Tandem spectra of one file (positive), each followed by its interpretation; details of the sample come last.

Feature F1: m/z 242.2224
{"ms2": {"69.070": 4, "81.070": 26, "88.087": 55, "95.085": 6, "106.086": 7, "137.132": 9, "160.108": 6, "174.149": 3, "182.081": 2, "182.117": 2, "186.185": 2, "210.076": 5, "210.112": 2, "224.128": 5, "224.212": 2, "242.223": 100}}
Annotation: Tentative composition C13H28N3O+. Retention 5.1 min.
Peak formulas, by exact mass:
m/z 69.070 C5H9+
m/z 81.070 C6H9+
m/z 88.087 C3H10N3+
m/z 95.085 C7H11+
m/z 137.132 C10H17+
m/z 224.212 C13H26N3+ (loss of H2O)
m/z 242.223 C13H28N3O+ (precursor)

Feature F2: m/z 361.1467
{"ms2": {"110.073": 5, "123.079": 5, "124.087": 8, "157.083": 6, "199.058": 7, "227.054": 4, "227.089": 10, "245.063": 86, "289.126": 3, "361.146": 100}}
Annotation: Ion C14H26NaO9+, likely [M+Na]+ of C14H26O9; structure open. Retention 5.1 min.
Peak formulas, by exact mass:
m/z 157.083 C6H14NaO3+
m/z 199.058 C7H12NaO5+
m/z 227.089 C9H16NaO5+
m/z 245.063 C8H14NaO7+
m/z 361.146 C14H26NaO9+ (precursor)

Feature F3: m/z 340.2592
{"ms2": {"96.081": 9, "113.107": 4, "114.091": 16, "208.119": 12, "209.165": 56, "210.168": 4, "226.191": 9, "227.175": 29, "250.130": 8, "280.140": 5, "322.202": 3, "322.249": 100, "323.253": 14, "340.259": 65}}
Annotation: [M+H]+ of C18H33N3O3, probably O=C1CCCCCNC(=O)CCCCCNC(=O)CCCCCN1. Retention 5.2 min.
Structure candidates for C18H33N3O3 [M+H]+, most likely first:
O=C1CCCCCNC(=O)CCCCCNC(=O)CCCCCN1, p=0.74
something else, p=0.26
Peak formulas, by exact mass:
m/z 96.081 C6H10N+
m/z 113.107 C6H13N2+
m/z 114.091 C6H12NO+
m/z 209.165 C12H21N2O+
m/z 226.191 C12H24N3O+
m/z 227.175 C12H23N2O2+
m/z 322.249 C18H32N3O2+ (loss of H2O)
m/z 340.259 C18H34N3O3+ (precursor)

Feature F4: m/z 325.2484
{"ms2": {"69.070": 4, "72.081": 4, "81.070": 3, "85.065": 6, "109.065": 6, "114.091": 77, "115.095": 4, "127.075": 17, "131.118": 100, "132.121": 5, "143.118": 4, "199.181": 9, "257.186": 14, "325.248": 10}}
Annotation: Ion C18H33N2O3+, likely [M+H]+ of C18H32N2O3; structure open. Retention 5.2 min.
Peak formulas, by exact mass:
m/z 72.081 C4H10N+
m/z 85.065 C5H9O+
m/z 109.065 C7H9O+
m/z 114.091 C6H12NO+
m/z 127.075 C7H11O2+
m/z 131.118 C6H15N2O+
m/z 143.118 C7H15N2O+
m/z 199.181 C11H23N2O+
m/z 257.186 C13H25N2O3+ (loss of C5H8)
m/z 325.248 C18H33N2O3+ (precursor)

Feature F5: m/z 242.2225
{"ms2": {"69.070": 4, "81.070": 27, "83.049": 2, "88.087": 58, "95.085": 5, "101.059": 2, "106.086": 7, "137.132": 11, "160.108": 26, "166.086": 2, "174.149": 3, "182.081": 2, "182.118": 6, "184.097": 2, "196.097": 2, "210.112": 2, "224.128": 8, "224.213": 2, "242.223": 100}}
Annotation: Tentative composition C13H28N3O+. Retention 5.4 min.
Peak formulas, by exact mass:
m/z 69.070 C5H9+
m/z 81.070 C6H9+
m/z 88.087 C3H10N3+
m/z 95.085 C7H11+
m/z 137.132 C10H17+
m/z 242.223 C13H28N3O+ (precursor)

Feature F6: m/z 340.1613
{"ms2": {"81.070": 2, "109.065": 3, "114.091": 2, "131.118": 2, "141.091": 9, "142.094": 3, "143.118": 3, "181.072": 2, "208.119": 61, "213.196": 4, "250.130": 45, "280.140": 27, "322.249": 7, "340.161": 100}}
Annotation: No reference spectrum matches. No confident formula. Mass differences fit C2H4O2 to 280.140, C5H8O4 to 208.119. By mass alone: 141.091 C8H13O2+, 109.065 C7H9O+. Retention 5.4 min.

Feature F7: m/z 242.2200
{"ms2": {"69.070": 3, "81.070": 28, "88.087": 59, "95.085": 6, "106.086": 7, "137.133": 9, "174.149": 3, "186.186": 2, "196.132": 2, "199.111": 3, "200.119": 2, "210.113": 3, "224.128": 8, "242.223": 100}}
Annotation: Tentative composition C13H28N3O+. Retention 5.5 min.
Peak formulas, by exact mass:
m/z 69.070 C5H9+
m/z 81.070 C6H9+
m/z 88.087 C3H10N3+
m/z 95.085 C7H11+
m/z 137.133 C10H17+
m/z 242.223 C13H28N3O+ (precursor)

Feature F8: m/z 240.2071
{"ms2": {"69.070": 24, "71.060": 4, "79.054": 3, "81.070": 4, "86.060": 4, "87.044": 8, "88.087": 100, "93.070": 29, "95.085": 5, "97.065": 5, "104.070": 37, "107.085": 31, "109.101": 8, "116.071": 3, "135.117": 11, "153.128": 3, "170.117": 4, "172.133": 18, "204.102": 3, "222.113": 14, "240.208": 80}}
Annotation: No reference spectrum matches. No confident formula. By mass alone: 135.117 C10H15+, 109.101 C8H13+, 107.085 C8H11+, 95.085 C7H11+, 93.070 C7H9+, 88.087 C3H10N3+, 69.070 C5H9+. Retention 5.5 min.

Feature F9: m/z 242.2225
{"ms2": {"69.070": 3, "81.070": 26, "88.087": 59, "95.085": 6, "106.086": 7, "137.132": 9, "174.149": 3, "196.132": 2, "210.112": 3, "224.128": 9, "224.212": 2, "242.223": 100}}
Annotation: Tentative composition C13H28N3O+. Retention 5.5 min.
Peak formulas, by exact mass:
m/z 69.070 C5H9+
m/z 81.070 C6H9+
m/z 88.087 C3H10N3+
m/z 95.085 C7H11+
m/z 137.132 C10H17+
m/z 242.223 C13H28N3O+ (precursor)

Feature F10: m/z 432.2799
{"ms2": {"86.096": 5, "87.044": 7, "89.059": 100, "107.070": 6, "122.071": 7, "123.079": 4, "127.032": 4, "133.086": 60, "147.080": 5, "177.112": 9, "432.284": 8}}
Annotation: [M+NH4]+ of C18H38O10, probably Nonaethylene glycol, OCCOCCOCCOCCOCCOCCOCCOCCOCCO. Retention 5.7 min.
Structure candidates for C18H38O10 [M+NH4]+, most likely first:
Nonaethylene glycol, OCCOCCOCCOCCOCCOCCOCCOCCOCCO, p=0.85
something else, p=0.15
Peak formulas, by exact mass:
m/z 87.044 C4H7O2+
m/z 89.059 C4H9O2+ (piece *CCOCCO)
m/z 107.070 C4H11O3+ (piece *OCCOCCO)
m/z 133.086 C6H13O3+ (piece *CCOCCOCCO)
m/z 147.080 C10H11O+
m/z 177.112 C8H17O4+ (piece *CCOCCOCCOCCO)
m/z 432.284 C18H42NO10+ (precursor)

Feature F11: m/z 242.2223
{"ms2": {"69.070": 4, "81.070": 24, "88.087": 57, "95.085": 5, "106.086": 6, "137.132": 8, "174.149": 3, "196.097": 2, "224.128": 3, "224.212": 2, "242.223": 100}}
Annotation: Tentative composition C13H28N3O+. Retention 5.7 min.
Peak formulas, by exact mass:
m/z 69.070 C5H9+
m/z 81.070 C6H9+
m/z 88.087 C3H10N3+
m/z 95.085 C7H11+
m/z 137.132 C10H17+
m/z 224.212 C13H26N3+ (loss of H2O)
m/z 242.223 C13H28N3O+ (precursor)

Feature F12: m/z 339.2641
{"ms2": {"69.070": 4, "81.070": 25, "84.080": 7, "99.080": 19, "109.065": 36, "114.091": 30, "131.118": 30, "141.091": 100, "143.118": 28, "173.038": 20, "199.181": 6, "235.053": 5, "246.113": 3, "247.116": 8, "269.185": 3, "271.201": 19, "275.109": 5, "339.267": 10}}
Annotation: Ion C19H35N2O3+, likely [M+H]+ of C19H34N2O3; structure open. Retention 5.7 min.
Peak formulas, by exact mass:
m/z 81.070 C6H9+
m/z 84.080 C5H10N+
m/z 99.080 C6H11O+
m/z 109.065 C7H9O+
m/z 114.091 C6H12NO+
m/z 131.118 C6H15N2O+
m/z 141.091 C8H13O2+
m/z 143.118 C7H15N2O+
m/z 199.181 C11H23N2O+
m/z 271.201 C14H27N2O3+ (loss of C5H8)
m/z 339.267 C19H35N2O3+ (precursor)

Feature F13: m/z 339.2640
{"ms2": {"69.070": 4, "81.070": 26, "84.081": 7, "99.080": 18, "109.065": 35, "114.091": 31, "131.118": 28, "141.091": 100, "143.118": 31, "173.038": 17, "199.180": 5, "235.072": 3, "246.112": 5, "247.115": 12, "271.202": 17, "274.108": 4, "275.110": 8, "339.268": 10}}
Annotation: Ion C19H35N2O3+, likely [M+H]+ of C19H34N2O3; structure open. Retention 5.8 min.
Peak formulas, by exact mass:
m/z 81.070 C6H9+
m/z 84.081 C5H10N+
m/z 99.080 C6H11O+
m/z 109.065 C7H9O+
m/z 114.091 C6H12NO+
m/z 131.118 C6H15N2O+
m/z 141.091 C8H13O2+
m/z 143.118 C7H15N2O+
m/z 199.180 C11H23N2O+
m/z 271.202 C14H27N2O3+ (loss of C5H8)
m/z 339.268 C19H35N2O3+ (precursor)

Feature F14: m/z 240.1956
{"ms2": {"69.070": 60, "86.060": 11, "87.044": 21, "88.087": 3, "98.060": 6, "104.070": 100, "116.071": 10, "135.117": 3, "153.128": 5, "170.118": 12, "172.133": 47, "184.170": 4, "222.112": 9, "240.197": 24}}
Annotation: Ion C14H26NO2+, likely [M+H]+ of C14H25NO2; structure open. Retention 5.9 min.
Peak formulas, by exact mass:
m/z 69.070 C5H9+
m/z 86.060 C4H8NO+
m/z 87.044 C4H7O2+
m/z 98.060 C5H8NO+
m/z 104.070 C4H10NO2+
m/z 116.071 C5H10NO2+
m/z 153.128 C10H17O+ (loss of C4H9NO)
m/z 170.118 C9H16NO2+ (loss of C5H10)
m/z 172.133 C9H18NO2+ (loss of C5H8)
m/z 240.197 C14H26NO2+ (precursor)

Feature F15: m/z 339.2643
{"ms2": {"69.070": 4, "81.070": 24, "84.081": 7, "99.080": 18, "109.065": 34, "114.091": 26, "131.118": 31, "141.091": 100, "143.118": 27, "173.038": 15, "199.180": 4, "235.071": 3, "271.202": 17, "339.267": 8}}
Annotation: Ion C19H35N2O3+, likely [M+H]+ of C19H34N2O3; structure open. Retention 6.0 min.
Peak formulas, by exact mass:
m/z 81.070 C6H9+
m/z 84.081 C5H10N+
m/z 99.080 C6H11O+
m/z 109.065 C7H9O+
m/z 114.091 C6H12NO+
m/z 131.118 C6H15N2O+
m/z 141.091 C8H13O2+
m/z 143.118 C7H15N2O+
m/z 199.180 C11H23N2O+
m/z 271.202 C14H27N2O3+ (loss of C5H8)
m/z 339.267 C19H35N2O3+ (precursor)

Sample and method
Source given for the study: environmental samples
Mass spectrometer: Q Exactive
Preparation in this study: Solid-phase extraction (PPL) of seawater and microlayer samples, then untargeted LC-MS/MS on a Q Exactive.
Extract: solid-phase extraction (PPL)
Setting: seaspray mesocosm
Material: total organic matter
Project: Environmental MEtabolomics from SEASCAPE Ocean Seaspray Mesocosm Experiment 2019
